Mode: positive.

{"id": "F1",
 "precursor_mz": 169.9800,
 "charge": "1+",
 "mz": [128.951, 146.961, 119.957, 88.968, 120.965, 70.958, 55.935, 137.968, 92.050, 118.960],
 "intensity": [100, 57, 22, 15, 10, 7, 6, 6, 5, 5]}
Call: Reads as inorganic or metal-containing ion. Estimated probability 0.80. Retention 7.0 min.

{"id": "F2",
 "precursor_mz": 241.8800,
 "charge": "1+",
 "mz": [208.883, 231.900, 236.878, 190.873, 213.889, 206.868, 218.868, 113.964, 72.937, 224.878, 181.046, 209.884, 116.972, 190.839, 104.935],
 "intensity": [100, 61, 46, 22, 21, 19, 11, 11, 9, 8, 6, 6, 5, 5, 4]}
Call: Reads as inorganic or metal-containing ion. Estimated probability 0.80. Retention 7.0 min.

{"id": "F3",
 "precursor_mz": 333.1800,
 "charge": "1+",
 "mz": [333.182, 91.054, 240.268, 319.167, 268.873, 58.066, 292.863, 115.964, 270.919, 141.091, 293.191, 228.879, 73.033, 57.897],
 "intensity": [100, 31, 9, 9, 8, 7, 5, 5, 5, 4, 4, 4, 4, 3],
 "annotation": ["C21H26NaO2+ precursor", "C7H7+", "", "C20H24NaO2+ (CH2 lost)", "", "", "", "", "", "C8H13O2+ (C13H13Na lost)", "C21H25O+ (HNaO lost)", "", "", ""]}
Call: Tentatively Cannabinol, CCCCCc1cc(O)c2c(c1)OC(C)(C)c1ccc(C)cc1-2 or a related isomer (C21H26O2, [M+Na]+). Estimated probability 0.53. Retention 7.0 min.
Chance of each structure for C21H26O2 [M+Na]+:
Cannabinol, CCCCCc1cc(O)c2c(c1)OC(C)(C)c1ccc(C)cc1-2 0.48
none of these 0.52

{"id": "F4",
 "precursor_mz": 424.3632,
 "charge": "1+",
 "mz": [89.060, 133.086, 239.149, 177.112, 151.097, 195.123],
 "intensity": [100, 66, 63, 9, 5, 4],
 "annotation": ["", "", "C10H23O6+ (C12H27N lost)", "", "C6H15O4+", "C8H19O5+"]}
Call: [M+NH4]+ of C22H46O6; probably Laureth-5, CCCCCCCCCCCCOCCOCCOCCOCCOCCO or a near isomer. Likely class: Organooxygen compounds. Estimated probability 0.78. Retention 7.0 min.
Chance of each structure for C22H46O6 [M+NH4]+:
Laureth-5, CCCCCCCCCCCCOCCOCCOCCOCCOCCO 0.49
CCCCCCCCCCC(C)OCCOCCOCCOCCOCCO 0.17
CCCCCCCCCC(CC)OCCOCCOCCOCCOCCO 0.09
CCCCCCCC(CCCC)OCCOCCOCCOCCOCCO 0.04
none of these 0.21

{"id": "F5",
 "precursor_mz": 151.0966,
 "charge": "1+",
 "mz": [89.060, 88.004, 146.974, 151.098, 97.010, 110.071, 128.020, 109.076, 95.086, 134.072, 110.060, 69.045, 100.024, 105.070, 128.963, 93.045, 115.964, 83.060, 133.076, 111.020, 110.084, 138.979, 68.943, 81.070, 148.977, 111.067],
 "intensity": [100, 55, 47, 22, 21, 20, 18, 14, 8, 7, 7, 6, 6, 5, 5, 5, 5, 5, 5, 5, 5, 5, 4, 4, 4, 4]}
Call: [M+H]+ of C6H14O4, probably Triethylene glycol, OCCOCCOCCO. Retention 7.0 min.

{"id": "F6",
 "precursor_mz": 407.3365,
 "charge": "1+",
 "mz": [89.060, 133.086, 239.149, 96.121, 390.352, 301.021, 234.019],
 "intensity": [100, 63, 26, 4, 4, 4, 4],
 "annotation": ["", "", "C10H23O6+ (C12H24 lost)", "", "", "", ""]}
Call: [M+H]+ of C22H46O6; probably Laureth-5, CCCCCCCCCCCCOCCOCCOCCOCCOCCO or a near isomer. Likely class: Organooxygen compounds. Estimated probability 0.72. Retention 7.0 min.
Chance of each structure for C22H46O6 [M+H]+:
Laureth-5, CCCCCCCCCCCCOCCOCCOCCOCCOCCO 0.72
CCCCCCCCC(C)CCOCCOCCOCCOCCOCCO 0.04
CCCCCCC(C)CCCCOCCOCCOCCOCCOCCO 0.03
none of these 0.21

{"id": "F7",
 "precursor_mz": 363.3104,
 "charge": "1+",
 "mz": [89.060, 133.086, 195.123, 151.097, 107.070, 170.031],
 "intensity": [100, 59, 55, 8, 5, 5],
 "annotation": ["", "", "C8H19O5+ (C12H24 lost)", "C6H15O4+", "C4H11O3+", ""]}
Call: Tentatively 3,6,9,12-Tetraoxatetracosan-1-ol, CCCCCCCCCCCCOCCOCCOCCOCCO or a related isomer (C20H42O5, [M+H]+). Likely class: Organooxygen compounds. Estimated probability 0.50. Retention 7.0 min.
Chance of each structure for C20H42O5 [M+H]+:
3,6,9,12-Tetraoxatetracosan-1-ol, CCCCCCCCCCCCOCCOCCOCCOCCO 0.50
2-[2-[2-(2-dodecan-2-yloxyethoxy)ethoxy]ethoxy]ethanol, CCCCCCCCCCC(C)OCCOCCOCCOCCO 0.08
none of these 0.42

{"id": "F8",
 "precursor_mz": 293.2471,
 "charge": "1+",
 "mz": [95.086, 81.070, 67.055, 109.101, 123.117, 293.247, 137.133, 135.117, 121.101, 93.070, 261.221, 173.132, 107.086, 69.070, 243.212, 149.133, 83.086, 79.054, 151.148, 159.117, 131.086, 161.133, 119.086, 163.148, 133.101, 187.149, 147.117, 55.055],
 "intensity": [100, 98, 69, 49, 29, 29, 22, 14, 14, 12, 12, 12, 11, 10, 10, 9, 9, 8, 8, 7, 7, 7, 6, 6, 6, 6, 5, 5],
 "annotation": ["C7H11+ (C12H22O2 lost)", "C6H9+", "C5H7+", "C8H13+ (C11H20O2 lost)", "C9H15+ (C10H18O2 lost)", "C19H33O2+ precursor", "C10H17+ (C9H16O2 lost)", "C10H15+ (C9H18O2 lost)", "C9H13+ (C10H20O2 lost)", "C7H9+", "C18H29O+ (CH4O lost)", "", "C8H11+ (C11H22O2 lost)", "C5H9+", "C18H27+ (CH6O2 lost)", "C11H17+ (C8H16O2 lost)", "C6H11+", "C6H7+", "C11H19+ (C8H14O2 lost)", "C12H15+ (C7H18O2 lost)", "C10H11+ (C9H22O2 lost)", "C12H17+ (C7H16O2 lost)", "C9H11+ (C10H22O2 lost)", "C12H19+ (C7H14O2 lost)", "C10H13+ (C9H20O2 lost)", "", "C11H15+ (C8H18O2 lost)", "C4H7+"]}
Call: Tentatively the lipid FA 18:3 methyl ester (C19H32O2, [M+H]+). Estimated probability 0.59. Retention 7.0 min.

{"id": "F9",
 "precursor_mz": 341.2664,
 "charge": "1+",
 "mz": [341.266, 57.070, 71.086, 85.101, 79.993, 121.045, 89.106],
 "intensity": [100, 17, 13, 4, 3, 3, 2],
 "annotation": ["C18H38NaO4+ precursor", "C4H9+", "C5H11+", "C6H13+", "", "", ""]}
Call: Tentatively Triethylene Glycol Monododecyl Ether, CCCCCCCCCCCCOCCOCCOCCO or a related isomer (C18H38O4, [M+Na]+). Likely class: Organooxygen compounds. Another ion of the same compound would help confirm this. Estimated probability 0.65. Retention 7.1 min.

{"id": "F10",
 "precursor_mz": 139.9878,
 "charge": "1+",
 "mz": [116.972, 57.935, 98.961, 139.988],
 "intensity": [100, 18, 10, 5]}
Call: Reads as inorganic or metal-containing ion. This scan alone may not settle the call. Estimated probability 0.78. Retention 7.1 min.

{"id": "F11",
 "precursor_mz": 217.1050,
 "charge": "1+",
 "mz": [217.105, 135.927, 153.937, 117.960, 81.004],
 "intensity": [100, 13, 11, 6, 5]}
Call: Reads as inorganic or metal-containing ion. This scan alone may not settle the call. Estimated probability 0.75. Retention 7.1 min.

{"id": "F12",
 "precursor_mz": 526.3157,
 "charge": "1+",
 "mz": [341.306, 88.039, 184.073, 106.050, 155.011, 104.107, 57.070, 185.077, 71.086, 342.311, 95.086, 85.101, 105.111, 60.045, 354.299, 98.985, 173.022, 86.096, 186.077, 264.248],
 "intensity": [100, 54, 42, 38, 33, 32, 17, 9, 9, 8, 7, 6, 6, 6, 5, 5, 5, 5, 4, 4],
 "annotation": ["C21H41O3+ (C3H8NO6P lost)", "C3H6NO2+", "C5H15NO4P+", "C3H8NO3+", "C3H8O5P+", "C5H14NO+", "C4H9+", "", "C5H11+", "", "C7H11+", "C6H13+", "", "C2H6NO+", "C21H40NO3+ (C3H9O6P lost)", "H4O4P+", "C3H10O6P+", "C5H12N+", "", ""]}
Call: Tentatively the lipid LPS 18:0 (C24H48NO9P, [M+H]+). Estimated probability 0.92. Retention 7.1 min.

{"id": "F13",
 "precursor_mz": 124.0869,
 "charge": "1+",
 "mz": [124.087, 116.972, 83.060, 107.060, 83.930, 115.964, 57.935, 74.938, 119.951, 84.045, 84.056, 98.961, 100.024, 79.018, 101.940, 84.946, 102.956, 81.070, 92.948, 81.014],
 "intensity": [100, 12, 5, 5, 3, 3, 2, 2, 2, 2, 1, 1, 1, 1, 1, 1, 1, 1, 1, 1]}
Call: Ion formula C6H10N3+; adduct and structure open. Retention 7.1 min.

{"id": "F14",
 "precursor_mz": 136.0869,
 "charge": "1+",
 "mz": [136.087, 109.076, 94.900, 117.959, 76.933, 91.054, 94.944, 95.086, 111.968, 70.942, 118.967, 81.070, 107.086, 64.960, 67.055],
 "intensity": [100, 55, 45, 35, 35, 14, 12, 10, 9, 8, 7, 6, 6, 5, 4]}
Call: Ion formula C7H10N3+; adduct and structure open. Retention 7.1 min.

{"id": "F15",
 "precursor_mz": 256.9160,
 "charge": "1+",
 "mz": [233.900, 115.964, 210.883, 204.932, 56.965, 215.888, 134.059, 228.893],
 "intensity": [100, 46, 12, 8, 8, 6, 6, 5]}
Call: Reads as inorganic or metal-containing ion. Estimated probability 0.80. Retention 7.1 min.

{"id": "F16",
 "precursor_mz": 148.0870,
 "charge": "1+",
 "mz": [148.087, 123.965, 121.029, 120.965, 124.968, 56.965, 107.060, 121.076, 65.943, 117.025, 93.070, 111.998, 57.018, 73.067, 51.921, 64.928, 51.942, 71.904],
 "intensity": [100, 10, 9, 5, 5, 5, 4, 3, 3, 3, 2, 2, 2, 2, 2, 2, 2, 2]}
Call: Ion formula probably C8H10N3+. Retention 7.1 min.

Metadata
Sample origin: Mus musculus
Instrument: Q Exactive
Preparation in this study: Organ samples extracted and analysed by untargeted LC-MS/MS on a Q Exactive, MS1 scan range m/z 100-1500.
Sample metadata: sex: female
Dataset: ABX 3D Mouse Plates 22-28
